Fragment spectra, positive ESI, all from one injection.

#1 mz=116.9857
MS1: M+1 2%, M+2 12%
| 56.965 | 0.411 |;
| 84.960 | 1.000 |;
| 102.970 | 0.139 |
Likely inorganic or metal-containing ion. RT 8.1 min. CE 60.

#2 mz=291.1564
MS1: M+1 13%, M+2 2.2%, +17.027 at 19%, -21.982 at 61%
| 56.965 | 0.082 |;
| 57.034 | 0.077 | (C3H5O+);
| 57.070 | 0.118 | (C4H9+);
| 67.054 | 0.043 | (C5H7+);
| 69.034 | 0.112 | (C4H5O+);
| 71.085 | 0.043 | (C5H11+);
| 79.054 | 0.118 | (C6H7+);
| 84.960 | 0.112 |;
| 85.029 | 0.131 | (C4H5O2+);
| 90.047 | 0.087 |;
| 91.054 | 0.047 | (C7H7+);
| 95.049 | 0.066 | (C6H7O+);
| 97.029 | 0.109 | (C5H5O2+);
| 103.055 | 0.057 | (C8H7+);
| 105.003 | 0.052 |;
| 105.070 | 0.090 | (C8H9+);
| 118.042 | 0.123 | (C8H6O+•);
| 126.955 | 0.095 |;
| 127.039 | 0.054 | (C6H7O3+);
| 133.065 | 0.590 | (C9H9O+);
| 138.973 | 0.076 |;
| 161.060 | 0.868 |;
| 179.071 | 0.109 | (C10H11O3+);
| 196.961 | 0.076 |;
| 231.195 | 0.053 |;
| 247.167 | 0.220 | (C14H24NaO2+);
| 275.280 | 0.055 |;
| 291.157 | 1.000 | (precursor)
Tentative composition C15H24NaO4+. The call may need more than this one scan. RT 8.2 min. CE 60.

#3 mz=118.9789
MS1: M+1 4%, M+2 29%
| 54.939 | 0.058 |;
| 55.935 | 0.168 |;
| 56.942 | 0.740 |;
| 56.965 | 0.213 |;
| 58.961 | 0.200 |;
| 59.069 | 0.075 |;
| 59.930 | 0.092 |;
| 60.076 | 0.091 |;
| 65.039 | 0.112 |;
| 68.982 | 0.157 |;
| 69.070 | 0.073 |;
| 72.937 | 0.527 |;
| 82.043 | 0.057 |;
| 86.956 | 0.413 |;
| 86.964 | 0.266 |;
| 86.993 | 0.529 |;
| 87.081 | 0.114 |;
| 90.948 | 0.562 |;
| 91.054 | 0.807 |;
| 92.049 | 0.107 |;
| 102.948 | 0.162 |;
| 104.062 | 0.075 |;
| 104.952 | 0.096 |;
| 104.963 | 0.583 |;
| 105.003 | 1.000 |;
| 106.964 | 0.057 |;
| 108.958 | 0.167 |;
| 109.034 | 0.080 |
Mass differences fit C2H4 to 90.948, C2H6O to 72.937. RT 8.1 min. CE 60.

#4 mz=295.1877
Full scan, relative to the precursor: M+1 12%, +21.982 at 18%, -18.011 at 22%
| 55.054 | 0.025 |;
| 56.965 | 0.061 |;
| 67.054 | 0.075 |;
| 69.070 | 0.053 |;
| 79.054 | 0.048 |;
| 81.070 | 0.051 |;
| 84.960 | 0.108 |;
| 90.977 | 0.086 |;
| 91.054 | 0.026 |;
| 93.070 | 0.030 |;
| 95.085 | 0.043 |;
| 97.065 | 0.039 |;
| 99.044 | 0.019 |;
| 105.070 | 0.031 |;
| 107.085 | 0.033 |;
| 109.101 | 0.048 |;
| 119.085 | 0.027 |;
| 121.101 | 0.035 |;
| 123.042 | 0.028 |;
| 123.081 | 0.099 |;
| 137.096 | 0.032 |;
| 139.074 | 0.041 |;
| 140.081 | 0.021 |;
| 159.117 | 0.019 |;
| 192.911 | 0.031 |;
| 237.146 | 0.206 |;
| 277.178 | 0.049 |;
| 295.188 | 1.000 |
Mass differences fit H2O to 277.178. Fragments with one fitting formula: 109.101 C8H13+, 99.044 C5H7O2+, 97.065 C6H9O+, 95.085 C7H11+, 93.070 C7H9+, 91.054 C7H7+, 81.070 C6H9+, 79.054 C6H7+, 69.070 C5H9+, 67.054 C5H7+, 55.054 C4H7+. RT 8.0 min. CE 60.

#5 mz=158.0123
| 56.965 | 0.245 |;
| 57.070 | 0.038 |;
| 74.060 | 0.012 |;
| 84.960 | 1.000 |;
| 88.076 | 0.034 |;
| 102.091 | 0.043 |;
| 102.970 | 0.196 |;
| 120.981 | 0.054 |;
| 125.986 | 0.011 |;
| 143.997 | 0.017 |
Likely inorganic or metal-containing ion. The spectrum may be mixed. RT 8.1 min. CE 60.

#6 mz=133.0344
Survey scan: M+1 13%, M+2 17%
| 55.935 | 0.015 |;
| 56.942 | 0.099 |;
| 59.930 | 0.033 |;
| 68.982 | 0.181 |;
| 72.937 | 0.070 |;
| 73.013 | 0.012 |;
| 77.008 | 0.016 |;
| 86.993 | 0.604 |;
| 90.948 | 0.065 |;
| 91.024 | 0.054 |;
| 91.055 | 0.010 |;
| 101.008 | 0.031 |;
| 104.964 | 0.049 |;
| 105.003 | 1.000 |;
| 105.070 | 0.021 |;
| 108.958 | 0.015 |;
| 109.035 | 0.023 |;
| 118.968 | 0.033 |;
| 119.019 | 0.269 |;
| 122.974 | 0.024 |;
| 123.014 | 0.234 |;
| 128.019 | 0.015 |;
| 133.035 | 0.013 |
Reads as magnesium adduct ion (MgC3H9O4+). RT 8.1 min. CE 60.

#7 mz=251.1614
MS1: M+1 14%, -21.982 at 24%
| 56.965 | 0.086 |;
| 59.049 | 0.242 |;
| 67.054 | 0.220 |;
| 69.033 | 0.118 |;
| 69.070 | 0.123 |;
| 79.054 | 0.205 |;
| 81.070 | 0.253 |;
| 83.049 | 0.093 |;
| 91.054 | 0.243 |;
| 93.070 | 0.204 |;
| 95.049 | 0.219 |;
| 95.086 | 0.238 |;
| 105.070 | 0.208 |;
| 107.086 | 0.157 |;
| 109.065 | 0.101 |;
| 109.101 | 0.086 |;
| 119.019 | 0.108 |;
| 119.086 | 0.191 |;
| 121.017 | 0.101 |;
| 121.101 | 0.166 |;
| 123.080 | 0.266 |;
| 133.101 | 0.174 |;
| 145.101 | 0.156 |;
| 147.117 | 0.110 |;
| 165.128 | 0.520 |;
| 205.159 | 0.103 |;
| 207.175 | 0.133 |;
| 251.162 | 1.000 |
Fragments with one fitting formula: 109.101 C8H13+, 95.086 C7H11+, 83.049 C5H7O+, 81.070 C6H9+, 69.070 C5H9+, 69.033 C4H5O+, 67.054 C5H7+, 59.049 C3H7O+. Ranked ion formulas (unconfirmed): C13H24NaO3+ 0.12. RT 8.1 min. CE 60.

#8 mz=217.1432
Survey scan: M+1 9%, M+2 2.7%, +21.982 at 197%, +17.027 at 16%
| 53.039 | 0.053 | (C4H5+);
| 55.018 | 0.087 | (C3H3O+);
| 55.054 | 0.850 | (C4H7+);
| 57.935 | 0.070 |;
| 58.943 | 0.053 |;
| 59.049 | 0.065 | (C3H7O+);
| 67.054 | 0.148 | (C5H7+);
| 69.034 | 0.058 | (C4H5O+);
| 69.070 | 0.180 | (C5H9+);
| 79.054 | 0.311 | (C6H7+);
| 80.948 | 0.125 |;
| 81.070 | 0.241 | (C6H9+);
| 83.049 | 0.057 | (C5H7O+);
| 83.086 | 0.505 | (C6H11+);
| 91.054 | 0.120 | (C7H7+);
| 93.070 | 0.129 | (C7H9+);
| 97.101 | 0.818 | (C7H13+);
| 101.060 | 0.041 | (C5H9O2+);
| 107.086 | 0.346 | (C8H11+);
| 116.972 | 0.222 |;
| 117.980 | 0.230 |;
| 125.096 | 1.000 | (C8H13O+);
| 135.081 | 0.169 | (C9H11O+);
| 153.091 | 0.126 | (C9H13O2+);
| 157.123 | 0.062 | (C9H17O2+);
| 161.970 | 0.076 |;
| 185.043 | 0.052 |;
| 203.128 | 0.261 | (C10H19O4+)
A weak lead: MG 8:0;O, C11H22O5, [M+H-H2O]+. RT 8.1 min. CE 60.

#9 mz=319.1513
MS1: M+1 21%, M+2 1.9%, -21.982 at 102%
| 56.942 | 0.012 |;
| 56.965 | 0.014 |;
| 84.960 | 0.016 |;
| 90.948 | 0.028 |;
| 91.054 | 0.015 |;
| 118.943 | 0.025 |;
| 119.086 | 0.011 |;
| 123.080 | 0.010 |;
| 127.054 | 0.016 |;
| 136.953 | 0.016 |;
| 145.065 | 0.029 |;
| 155.061 | 0.072 |;
| 175.073 | 0.051 | (C9H12NaO2+);
| 203.105 | 0.012 |;
| 219.064 | 0.042 | (C10H12NaO4+);
| 233.079 | 0.015 |;
| 234.086 | 1.000 | (C11H15NaO4+•);
| 246.890 | 0.016 |;
| 261.146 | 0.059 | (C14H22NaO3+);
| 262.082 | 0.015 |;
| 306.321 | 0.012 |;
| 319.152 | 0.635 | (precursor)
Likely formula C16H24O5 ([M+Na]+, ion C16H24NaO5+). RT 8.2 min. CE 60.

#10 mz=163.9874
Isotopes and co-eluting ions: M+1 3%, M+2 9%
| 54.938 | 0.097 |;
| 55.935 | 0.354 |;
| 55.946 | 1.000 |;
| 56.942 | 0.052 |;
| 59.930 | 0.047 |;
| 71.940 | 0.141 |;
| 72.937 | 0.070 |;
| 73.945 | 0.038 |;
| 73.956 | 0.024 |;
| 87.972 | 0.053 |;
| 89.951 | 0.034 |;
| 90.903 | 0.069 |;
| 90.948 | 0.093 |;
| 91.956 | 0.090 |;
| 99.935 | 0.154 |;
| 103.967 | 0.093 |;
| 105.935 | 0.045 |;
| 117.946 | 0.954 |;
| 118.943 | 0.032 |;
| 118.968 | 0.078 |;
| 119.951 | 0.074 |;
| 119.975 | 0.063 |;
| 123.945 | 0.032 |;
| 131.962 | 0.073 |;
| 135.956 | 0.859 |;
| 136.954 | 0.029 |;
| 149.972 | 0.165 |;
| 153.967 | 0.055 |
Likely inorganic or metal-containing ion. RT 8.1 min. CE 60.

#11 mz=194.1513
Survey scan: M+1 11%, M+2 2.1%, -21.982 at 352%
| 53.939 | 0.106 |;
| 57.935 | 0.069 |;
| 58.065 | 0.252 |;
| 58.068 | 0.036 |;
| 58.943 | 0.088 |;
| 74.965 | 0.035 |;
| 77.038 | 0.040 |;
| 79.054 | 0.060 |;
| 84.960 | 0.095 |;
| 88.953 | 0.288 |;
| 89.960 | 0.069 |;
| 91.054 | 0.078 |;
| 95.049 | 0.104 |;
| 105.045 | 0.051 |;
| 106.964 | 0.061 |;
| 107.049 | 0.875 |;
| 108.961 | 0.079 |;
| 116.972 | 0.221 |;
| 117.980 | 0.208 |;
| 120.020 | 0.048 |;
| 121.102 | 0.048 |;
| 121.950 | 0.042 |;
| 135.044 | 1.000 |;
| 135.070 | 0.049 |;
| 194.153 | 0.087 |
Composition C10H21NNaO+; not identified further. Another ion of the same compound would help confirm this. Much of the strong signal is not assigned to this ion. RT 8.1 min. CE 60.

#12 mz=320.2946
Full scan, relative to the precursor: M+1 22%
| 55.054 | 0.016 |;
| 57.070 | 0.051 | (C4H9+);
| 58.065 | 0.129 | (C3H8N+);
| 65.039 | 0.063 | (C5H5+);
| 67.054 | 0.014 |;
| 69.070 | 0.031 |;
| 83.086 | 0.015 |;
| 84.081 | 0.025 |;
| 91.054 | 1.000 | (C7H7+);
| 97.101 | 0.012 |;
| 127.112 | 0.011 |;
| 136.112 | 0.022 |;
| 183.174 | 0.050 | (C12H23O+);
| 212.237 | 0.043 | (C14H30N+);
| 228.232 | 0.046 | (C14H30NO+);
| 320.295 | 0.378 | (precursor)
Likely formula C21H38NO ([M]+, ion C21H38NO+). Likely class: Benzene and substituted derivatives. RT 8.0 min. CE 60.
Candidates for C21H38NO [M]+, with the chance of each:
benzyl-(2-hydroxydodecyl)-dimethylazanium, CCCCCCCCCCC(O)C[N+](C)(C)Cc1ccccc1 (0.30)
benzyl-(11-hydroxydodecyl)-dimethylazanium, CC(O)CCCCCCCCCC[N+](C)(C)Cc1ccccc1 (0.11)
benzyl-(12-hydroxydodecyl)-dimethylazanium, C[N+](C)(CCCCCCCCCCCCO)Cc1ccccc1 (0.04)
benzyl-(7-hydroxydodecyl)-dimethylazanium, CCCCCC(O)CCCCCC[N+](C)(C)Cc1ccccc1 (0.04)
something else (0.51)

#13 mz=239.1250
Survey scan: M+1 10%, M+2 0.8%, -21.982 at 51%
| 55.054 | 0.198 | (C4H7+);
| 67.054 | 0.424 | (C5H7+);
| 69.070 | 0.226 | (C5H9+);
| 79.054 | 0.211 | (C6H7+);
| 81.070 | 0.352 | (C6H9+);
| 83.049 | 0.188 | (C5H7O+);
| 85.065 | 0.146 | (C5H9O+);
| 89.060 | 0.134 | (C4H9O2+);
| 91.054 | 0.270 | (C7H7+);
| 93.070 | 0.348 | (C7H9+);
| 95.049 | 0.176 | (C6H7O+);
| 95.086 | 0.434 | (C7H11+);
| 105.070 | 0.286 | (C8H9+);
| 107.086 | 0.269 | (C8H11+);
| 109.065 | 0.206 | (C7H9O+);
| 109.101 | 0.392 | (C8H13+);
| 119.086 | 0.222 | (C9H11+);
| 121.101 | 0.394 | (C9H13+);
| 123.080 | 0.781 | (C8H11O+);
| 133.101 | 0.154 | (C10H13+);
| 135.117 | 0.243 | (C10H15+);
| 137.060 | 0.225 | (C8H9O2+);
| 139.112 | 0.146 | (C9H15O+);
| 175.149 | 0.152 |;
| 179.143 | 0.542 |;
| 193.159 | 0.148 |;
| 221.154 | 0.390 |;
| 239.126 | 1.000 | (precursor)
Likely formula C11H20O4 ([M+Na]+, ion C11H20NaO4+). RT 8.1 min. CE 60.
Candidates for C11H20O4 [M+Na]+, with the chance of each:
Undecanedioic acid, O=C(O)CCCCCCCCCC(=O)O (0.11)
something else (0.89)

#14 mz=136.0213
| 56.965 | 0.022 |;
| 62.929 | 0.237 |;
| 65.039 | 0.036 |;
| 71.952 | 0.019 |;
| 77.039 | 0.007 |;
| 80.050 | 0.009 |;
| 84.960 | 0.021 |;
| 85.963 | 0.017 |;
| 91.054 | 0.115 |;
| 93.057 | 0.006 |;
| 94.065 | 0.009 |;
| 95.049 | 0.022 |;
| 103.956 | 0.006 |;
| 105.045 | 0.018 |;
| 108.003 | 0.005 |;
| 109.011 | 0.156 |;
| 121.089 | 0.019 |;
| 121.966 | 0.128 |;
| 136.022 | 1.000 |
Tentative composition C7H6NS+. The spectrum may be mixed. RT 8.1 min. CE 60.

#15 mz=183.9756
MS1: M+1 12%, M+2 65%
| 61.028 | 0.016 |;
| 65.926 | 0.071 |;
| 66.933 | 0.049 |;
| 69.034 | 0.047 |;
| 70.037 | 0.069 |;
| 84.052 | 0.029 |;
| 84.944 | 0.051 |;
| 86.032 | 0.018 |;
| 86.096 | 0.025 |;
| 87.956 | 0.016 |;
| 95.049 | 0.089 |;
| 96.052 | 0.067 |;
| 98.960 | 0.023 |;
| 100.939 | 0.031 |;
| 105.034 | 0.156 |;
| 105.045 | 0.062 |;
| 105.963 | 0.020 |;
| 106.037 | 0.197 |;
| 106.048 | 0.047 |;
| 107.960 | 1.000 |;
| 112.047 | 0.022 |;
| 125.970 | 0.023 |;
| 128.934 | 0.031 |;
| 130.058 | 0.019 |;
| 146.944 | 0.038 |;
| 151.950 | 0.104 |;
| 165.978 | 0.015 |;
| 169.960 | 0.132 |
Likely inorganic or metal-containing ion. RT 8.1 min. CE 60.

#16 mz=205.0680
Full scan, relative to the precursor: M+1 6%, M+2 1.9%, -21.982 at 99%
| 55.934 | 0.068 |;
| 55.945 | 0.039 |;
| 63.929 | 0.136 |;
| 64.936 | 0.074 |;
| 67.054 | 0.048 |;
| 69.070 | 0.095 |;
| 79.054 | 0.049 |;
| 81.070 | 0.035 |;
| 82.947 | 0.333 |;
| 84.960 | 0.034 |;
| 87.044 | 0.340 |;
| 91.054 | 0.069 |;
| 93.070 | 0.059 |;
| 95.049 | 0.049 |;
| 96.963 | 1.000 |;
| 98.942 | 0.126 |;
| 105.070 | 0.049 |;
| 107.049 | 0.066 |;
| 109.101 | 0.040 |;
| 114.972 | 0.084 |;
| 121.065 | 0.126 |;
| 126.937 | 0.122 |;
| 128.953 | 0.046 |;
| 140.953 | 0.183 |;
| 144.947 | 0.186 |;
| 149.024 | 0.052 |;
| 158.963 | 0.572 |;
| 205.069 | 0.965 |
Tentative composition C6H14NaO6+. A better scan would help confirm this. Much of the strong signal is not assigned to this ion. RT 8.1 min. CE 60.

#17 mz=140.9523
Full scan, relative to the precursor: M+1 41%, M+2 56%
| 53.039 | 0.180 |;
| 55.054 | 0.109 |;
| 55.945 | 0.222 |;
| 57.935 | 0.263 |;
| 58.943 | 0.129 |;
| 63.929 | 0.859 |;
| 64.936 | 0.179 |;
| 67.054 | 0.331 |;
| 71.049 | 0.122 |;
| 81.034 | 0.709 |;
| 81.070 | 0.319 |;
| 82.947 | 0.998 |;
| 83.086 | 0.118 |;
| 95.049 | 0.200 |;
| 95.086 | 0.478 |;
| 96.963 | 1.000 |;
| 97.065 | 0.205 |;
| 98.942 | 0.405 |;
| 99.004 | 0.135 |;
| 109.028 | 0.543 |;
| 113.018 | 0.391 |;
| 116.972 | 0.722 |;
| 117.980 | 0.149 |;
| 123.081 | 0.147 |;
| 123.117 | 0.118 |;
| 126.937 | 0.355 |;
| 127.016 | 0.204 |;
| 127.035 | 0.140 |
Mass differences fit C2H2O to 98.942, CO2 to 96.963. RT 8.0 min. CE 60.

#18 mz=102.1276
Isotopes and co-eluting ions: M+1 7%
| 57.070 | 0.052 | (C4H9+);
| 58.065 | 0.115 | (C3H8N+);
| 60.044 | 0.008 |;
| 61.028 | 0.007 |;
| 72.081 | 0.046 | (C4H10N+);
| 74.060 | 0.017 |;
| 74.096 | 0.185 | (C4H12N+);
| 85.028 | 0.007 |;
| 102.128 | 1.000 | (precursor)
Tentatively Triethylamine, CCN(CC)CC (C6H15N, [M+H]+). RT 8.0 min. CE 60.
Candidates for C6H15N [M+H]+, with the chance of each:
Triethylamine, CCN(CC)CC (0.61)
something else (0.39)

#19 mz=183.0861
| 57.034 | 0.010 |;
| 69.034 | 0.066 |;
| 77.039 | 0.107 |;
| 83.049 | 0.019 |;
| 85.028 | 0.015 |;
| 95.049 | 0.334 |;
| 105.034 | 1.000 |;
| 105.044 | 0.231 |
Tentative composition C6H15O6+. Much of the strong signal is not assigned to this ion. The spectrum may be mixed. RT 8.1 min. CE 60.

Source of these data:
Instrument: Thermo Q Exactive Orbitrap
Run details: method: positive mode, data-dependent top5 MS2; run type: pooled QC; material: Plant; chromatography: Reversed phase; ACQUITY UPLC BEH C18 (100 x 2.1mm,1.7um)
Study: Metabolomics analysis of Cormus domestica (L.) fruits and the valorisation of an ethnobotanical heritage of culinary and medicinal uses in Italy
